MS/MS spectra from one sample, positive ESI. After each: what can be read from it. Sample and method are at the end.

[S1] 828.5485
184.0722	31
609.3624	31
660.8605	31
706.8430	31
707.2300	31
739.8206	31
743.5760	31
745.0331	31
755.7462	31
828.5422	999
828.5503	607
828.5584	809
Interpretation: Ion formula probably C48H79NO8P+. It comes off at 7.0 min.

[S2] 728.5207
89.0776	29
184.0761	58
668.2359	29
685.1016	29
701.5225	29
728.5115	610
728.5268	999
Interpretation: Ion C40H75NO8P+, likely [M+H]+ of C40H74NO8P; structure open. It comes off at 6.9 min.

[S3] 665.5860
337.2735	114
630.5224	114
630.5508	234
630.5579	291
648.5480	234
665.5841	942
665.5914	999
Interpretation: Likely inorganic or metal-containing ion. Confidence 0.80. It comes off at 13.9 min.

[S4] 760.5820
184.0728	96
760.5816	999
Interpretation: A weak lead: PC 34:1, C42H82NO8P, [M+H]+. Confidence 0.52. It comes off at 10.9 min.
Annotated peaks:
  184.0728 C5H15NO4P+
  760.5816 C42H83NO8P+ (precursor)

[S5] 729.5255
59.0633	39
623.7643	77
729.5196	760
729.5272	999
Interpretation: Ion formula probably C40H75NO8P+. The selected precursor is its M+1 isotope peak. It comes off at 7.0 min.

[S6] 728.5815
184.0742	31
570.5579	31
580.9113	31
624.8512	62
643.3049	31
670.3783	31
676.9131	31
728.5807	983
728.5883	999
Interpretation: Ion formula probably C41H80N2O6P+. The selected precursor is its M+1 isotope peak. It comes off at 7.9 min.

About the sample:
Species: Homo sapiens
Preparation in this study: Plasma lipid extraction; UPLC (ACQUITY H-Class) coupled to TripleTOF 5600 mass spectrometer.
This injection: material: plasma; clinical group: cervical intraepithelial neoplasia grade 1
Data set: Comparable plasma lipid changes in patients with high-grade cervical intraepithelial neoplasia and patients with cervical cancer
